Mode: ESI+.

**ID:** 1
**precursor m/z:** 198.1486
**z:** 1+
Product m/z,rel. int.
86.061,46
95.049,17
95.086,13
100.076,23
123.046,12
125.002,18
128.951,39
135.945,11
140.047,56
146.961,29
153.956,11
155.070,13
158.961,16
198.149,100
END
Best ion formula, uncertain: C11H20NO2+. The call may need more than this one scan. Some main peaks are unassigned, so the spectrum may be mixed. Retention 203 s.

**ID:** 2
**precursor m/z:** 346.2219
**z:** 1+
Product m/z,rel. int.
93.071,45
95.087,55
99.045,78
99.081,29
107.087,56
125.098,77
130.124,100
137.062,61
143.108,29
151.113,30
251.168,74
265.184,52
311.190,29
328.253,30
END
Best ion formula, uncertain: C17H32NO6+. Retention 190 s.

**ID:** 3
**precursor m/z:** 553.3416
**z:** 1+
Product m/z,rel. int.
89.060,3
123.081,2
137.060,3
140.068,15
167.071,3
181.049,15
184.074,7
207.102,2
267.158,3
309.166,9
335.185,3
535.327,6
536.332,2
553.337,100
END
Small ions: 89.060 C4H9O2+. Often a marker: 89.060 (polyethylene glycol unit); isomers are possible. Retention 201 s.

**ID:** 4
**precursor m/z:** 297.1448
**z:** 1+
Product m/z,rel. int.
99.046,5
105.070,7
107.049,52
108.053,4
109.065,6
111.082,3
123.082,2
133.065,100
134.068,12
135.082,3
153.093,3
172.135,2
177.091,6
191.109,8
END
Small ions: 109.065 C7H9O+, 107.049 C7H7O+, 105.070 C8H9+. Ranked ion formulas (unconfirmed): C12H26O6P+ (score 0.17, explains 47%); C14H21N2O5+ (score 0.12, explains 57%). Retention 205 s.

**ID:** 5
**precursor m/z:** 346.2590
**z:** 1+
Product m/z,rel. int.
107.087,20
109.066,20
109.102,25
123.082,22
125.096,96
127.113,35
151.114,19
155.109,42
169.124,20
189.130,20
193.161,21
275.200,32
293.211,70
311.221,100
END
Small ions: 109.102 C8H13+. Ranked ion formulas (unconfirmed): C18H36NO5+ (score 0.31, explains 40%). Retention 208 s.

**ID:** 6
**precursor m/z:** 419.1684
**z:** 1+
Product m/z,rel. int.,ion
107.050,9,C7H7O+
145.065,7,C10H9O+
167.070,52,C9H11O3+
173.060,16,C11H9O2+
205.086,25,C12H13O3+
217.085,25,C13H13O3+
247.096,14,C14H15O4+ (C8H12O4 lost)
315.086,59,C17H15O6+ (C5H12O2 lost)
316.090,13,
330.109,100,C18H18O6+•
331.113,27,
343.117,10,C19H19O6+ (C3H8O2 lost)
351.121,9,C21H19O5+ (CH8O3 lost)
383.149,16,C22H23O6+ (2 H2O lost)
END
[M+H]+ of C22H26O8; probably syringaresinol, COc1cc(C2OCC3C(c4cc(OC)c(O)c(OC)c4)OCC23)cc(OC)c1O or a near isomer. Retention 199 s.
Structure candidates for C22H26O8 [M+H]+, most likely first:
syringaresinol, COc1cc(C2OCC3C(c4cc(OC)c(O)c(OC)c4)OCC23)cc(OC)c1O (33%)
something else (67%)

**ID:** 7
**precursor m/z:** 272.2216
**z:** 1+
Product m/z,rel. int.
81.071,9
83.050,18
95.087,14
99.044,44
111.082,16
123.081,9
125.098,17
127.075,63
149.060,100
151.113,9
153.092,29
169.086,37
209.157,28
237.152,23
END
The ion is C15H30NO3+. A better scan would help confirm this. Retention 187 s.

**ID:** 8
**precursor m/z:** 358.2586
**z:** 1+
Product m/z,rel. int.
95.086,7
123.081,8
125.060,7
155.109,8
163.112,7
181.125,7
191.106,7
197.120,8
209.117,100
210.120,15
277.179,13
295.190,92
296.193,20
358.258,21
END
Best ion formula, uncertain: C19H36NO5+. A better scan would help confirm this. Some main peaks are unassigned, so the spectrum may be mixed. Retention 207 s.

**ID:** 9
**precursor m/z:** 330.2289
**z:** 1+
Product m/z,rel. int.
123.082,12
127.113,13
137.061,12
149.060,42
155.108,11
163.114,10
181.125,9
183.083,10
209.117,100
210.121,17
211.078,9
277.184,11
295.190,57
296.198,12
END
The ion is C17H32NO5+. A better scan would help confirm this. Some main peaks are unassigned, so the spectrum may be mixed. Retention 208 s.

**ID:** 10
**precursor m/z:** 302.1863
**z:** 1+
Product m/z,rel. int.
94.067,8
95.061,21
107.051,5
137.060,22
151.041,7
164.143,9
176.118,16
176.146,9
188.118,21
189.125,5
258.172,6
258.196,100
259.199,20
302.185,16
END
Ranked ion formulas (unconfirmed): C17H24N3O2+ (score 0.88, explains 58%). If right, neutral C17H23N3O2, [M+H]+. Assuming C17H24N3O2+: assigned ions: 258.196 C16H24N3+, 188.118 C11H14N3+, 176.118 C10H14N3+, 164.143 C11H18N+, 137.060 C8H9O2+, 95.061 C5H7N2+. Retention 196 s.

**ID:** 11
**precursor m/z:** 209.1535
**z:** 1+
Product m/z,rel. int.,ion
81.070,16,C6H9+ (C7H12O2 lost)
93.070,21,C7H9+ (C6H12O2 lost)
99.044,33,C5H7O2+ (C8H14 lost)
105.034,42,C7H5O+ (C6H16O lost)
107.086,24,C8H11+ (C5H10O2 lost)
121.066,18,
123.081,15,
133.101,35,C10H13+ (C3H8O2 lost)
135.080,22,C9H11O+ (C4H10O lost)
139.112,24,C9H15O+ (C4H6O lost)
149.060,100,
151.112,22,C10H15O+ (C3H6O lost)
153.091,17,C9H13O2+ (C4H8 lost)
209.153,38,C13H21O2+ precursor
END
Ion C13H21O2+, likely [M+H]+ of C13H20O2; structure open. Retention 200 s.
Structure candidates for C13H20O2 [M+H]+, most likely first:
CC(=O)C=CC12OC1(C)CCCC2(C)C (12%)
CC1=CC(=O)CC(C)(C)C1C=CC(C)O (6%)
something else (82%)

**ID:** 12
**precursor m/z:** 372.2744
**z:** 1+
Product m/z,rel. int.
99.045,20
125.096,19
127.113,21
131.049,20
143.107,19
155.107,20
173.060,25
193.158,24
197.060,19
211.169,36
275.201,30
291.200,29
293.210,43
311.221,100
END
Ranked ion formulas (unconfirmed): C20H38NO5+ (score 0.70, explains 78%). Assuming C20H38NO5+: fragment formulas: 311.221 C18H31O4+, 293.210 C18H29O3+, 275.201 C18H27O2+, 211.169 C13H23O2+, 193.158 C13H21O+, 173.060 C11H9O2+, 155.107 C9H15O2+, 143.107 C8H15O2+, 131.049 C9H7O+, 99.045 C5H7O2+. Retention 197 s.

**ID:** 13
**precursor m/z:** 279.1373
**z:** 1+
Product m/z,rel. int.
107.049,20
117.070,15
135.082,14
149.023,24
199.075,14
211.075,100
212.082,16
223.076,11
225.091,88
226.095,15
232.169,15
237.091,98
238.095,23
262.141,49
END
Neutral losses: C3H6 to 237.091, C4H8 to 223.076, C5H8 to 211.075. Ranked ion formulas (unconfirmed): C19H19O2+ (score 0.91, explains 57%); C11H23N2O4S+ (score 0.08, explains 66%). Assuming C19H19O2+: main product ions: 237.091 C16H13O2+, 225.091 C15H13O2+, 223.076 C15H11O2+, 211.075 C14H11O2+, 199.075 C13H11O2+, 117.070 C9H9+, 107.049 C7H7O+. Retention 188 s.

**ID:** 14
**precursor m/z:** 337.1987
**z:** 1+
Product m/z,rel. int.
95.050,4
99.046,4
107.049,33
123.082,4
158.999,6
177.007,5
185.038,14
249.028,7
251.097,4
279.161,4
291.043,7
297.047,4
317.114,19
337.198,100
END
Small ions: 107.049 C7H7O+. Retention 196 s.

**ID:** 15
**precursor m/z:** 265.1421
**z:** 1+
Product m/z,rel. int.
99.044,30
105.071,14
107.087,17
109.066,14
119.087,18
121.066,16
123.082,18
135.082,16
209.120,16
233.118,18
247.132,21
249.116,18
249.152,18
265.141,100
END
Neutral losses: H2O to 247.132. Small ions: 99.044 C5H7O2+. Ranked ion formulas (unconfirmed): C15H21O4+ (score 0.21, explains 18%). Retention 186 s.

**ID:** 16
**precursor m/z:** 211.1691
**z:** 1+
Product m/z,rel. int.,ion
81.070,15,C6H9+ (C7H14O2 lost)
95.086,34,C7H11+ (C6H12O2 lost)
105.034,25,
107.086,24,C8H11+ (C5H12O2 lost)
109.101,100,C8H13+ (C5H10O2 lost)
119.086,29,
123.081,15,
133.101,24,C10H13+ (C3H10O2 lost)
135.117,94,C10H15+ (C3H8O2 lost)
137.096,20,C9H13O+ (C4H10O lost)
149.060,40,
151.148,16,C11H19+ (C2H4O2 lost)
175.148,34,C13H19+ (2 H2O lost)
193.159,26,C13H21O+ (H2O lost)
END
Ion C13H23O2+, likely [M+H]+ of C13H22O2; structure open. Retention 195 s.

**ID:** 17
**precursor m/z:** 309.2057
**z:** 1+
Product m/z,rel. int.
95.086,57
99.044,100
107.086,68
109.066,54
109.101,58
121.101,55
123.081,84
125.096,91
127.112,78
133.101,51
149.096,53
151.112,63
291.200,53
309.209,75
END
The ion is C18H29O4+. Retention 188 s.

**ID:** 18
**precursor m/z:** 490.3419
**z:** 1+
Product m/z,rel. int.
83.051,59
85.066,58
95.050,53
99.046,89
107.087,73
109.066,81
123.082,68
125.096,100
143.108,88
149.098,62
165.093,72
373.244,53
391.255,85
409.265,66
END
Unknown. Retention 193 s.

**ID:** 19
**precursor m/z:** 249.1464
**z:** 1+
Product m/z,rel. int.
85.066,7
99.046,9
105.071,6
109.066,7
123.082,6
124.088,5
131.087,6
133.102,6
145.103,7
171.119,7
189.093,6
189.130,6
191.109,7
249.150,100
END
Unassigned. Retention 188 s.

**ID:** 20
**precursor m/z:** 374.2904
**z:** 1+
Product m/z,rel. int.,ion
107.086,16,C8H11+
125.096,25,
127.112,24,C8H15O+
155.106,29,C9H15O2+
169.122,17,C10H17O2+
175.148,16,C13H19+ (C7H21NO5 lost)
189.127,16,C13H17O+ (C7H23NO4 lost)
193.159,40,C13H21O+ (C7H19NO4 lost)
211.169,78,C13H23O2+ (C7H17NO3 lost)
275.200,29,C18H27O2+ (C2H13NO3 lost)
293.210,68,C18H29O3+ (C2H11NO2 lost)
294.214,17,
311.221,100,C18H31O4+ (C2H9NO lost)
312.224,26,
END
Best ion formula, uncertain: C20H40NO5+. The call may need more than this one scan. Retention 203 s.

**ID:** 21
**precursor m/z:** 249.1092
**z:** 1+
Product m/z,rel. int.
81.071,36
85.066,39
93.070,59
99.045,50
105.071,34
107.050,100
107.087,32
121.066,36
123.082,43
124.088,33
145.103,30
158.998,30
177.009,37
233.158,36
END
Small ions: 107.050 C7H7O+, 93.070 C7H9+. Retention 204 s.

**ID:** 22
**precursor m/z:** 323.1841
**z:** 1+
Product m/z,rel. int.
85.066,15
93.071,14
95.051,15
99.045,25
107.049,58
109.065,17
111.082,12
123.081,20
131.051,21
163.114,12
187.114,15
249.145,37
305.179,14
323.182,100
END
Small ions: 109.065 C7H9O+, 107.049 C7H7O+, 99.045 C5H7O2+. Retention 196 s.

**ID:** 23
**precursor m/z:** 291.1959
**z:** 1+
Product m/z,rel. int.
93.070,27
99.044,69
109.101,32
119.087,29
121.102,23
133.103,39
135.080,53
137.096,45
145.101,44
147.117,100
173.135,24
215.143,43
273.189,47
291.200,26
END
Ion C18H27O3+, likely [M+H]+ of C18H26O3; structure open. Retention 193 s.

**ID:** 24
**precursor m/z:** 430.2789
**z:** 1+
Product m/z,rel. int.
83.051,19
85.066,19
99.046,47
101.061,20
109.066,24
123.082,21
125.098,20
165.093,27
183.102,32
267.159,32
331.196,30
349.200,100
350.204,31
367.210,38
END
The ion is C22H40NO7+. A better scan would help confirm this. Retention 195 s.

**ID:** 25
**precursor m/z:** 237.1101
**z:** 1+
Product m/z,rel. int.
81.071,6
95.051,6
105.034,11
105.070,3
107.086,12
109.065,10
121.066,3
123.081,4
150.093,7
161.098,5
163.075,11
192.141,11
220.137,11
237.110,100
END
The ion is C11H18NaO4+. Another ion of the same compound would help confirm this. Retention 194 s.

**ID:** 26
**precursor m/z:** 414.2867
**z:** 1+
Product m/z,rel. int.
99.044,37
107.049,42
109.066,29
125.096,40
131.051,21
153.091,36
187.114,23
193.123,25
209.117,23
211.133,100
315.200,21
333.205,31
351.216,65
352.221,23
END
Small ions: 107.049 C7H7O+, 99.044 C5H7O2+. Retention 200 s.

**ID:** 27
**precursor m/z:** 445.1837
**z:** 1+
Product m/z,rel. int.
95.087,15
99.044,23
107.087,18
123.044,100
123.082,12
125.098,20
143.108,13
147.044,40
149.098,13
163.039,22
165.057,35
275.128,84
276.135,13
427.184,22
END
Small ions: 123.044 C7H7O2+, 99.044 C5H7O2+. Retention 204 s.

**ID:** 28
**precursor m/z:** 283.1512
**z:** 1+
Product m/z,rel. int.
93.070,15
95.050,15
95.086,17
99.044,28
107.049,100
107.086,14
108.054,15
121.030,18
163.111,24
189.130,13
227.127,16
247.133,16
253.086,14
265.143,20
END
Neutral losses: H2O to 265.143. Small ions: 107.086 C8H11+, 99.044 C5H7O2+, 95.086 C7H11+, 93.070 C7H9+. Retention 191 s.

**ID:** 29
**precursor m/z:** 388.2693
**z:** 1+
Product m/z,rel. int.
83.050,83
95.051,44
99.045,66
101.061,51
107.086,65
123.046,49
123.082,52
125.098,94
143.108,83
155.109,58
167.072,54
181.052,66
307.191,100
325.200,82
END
Best ion formula, uncertain: C20H38NO6+. Another ion of the same compound would help confirm this. Retention 204 s.

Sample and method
Source given for the study: drinking fountain
Mass spectrometer: Q Exactive
Preparation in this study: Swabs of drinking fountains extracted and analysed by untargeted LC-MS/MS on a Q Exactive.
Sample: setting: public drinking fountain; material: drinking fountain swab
Title: Wide MS Course Human Habitat Group 5
Tags: Metabolomics, Meta-metabolimcs
Repository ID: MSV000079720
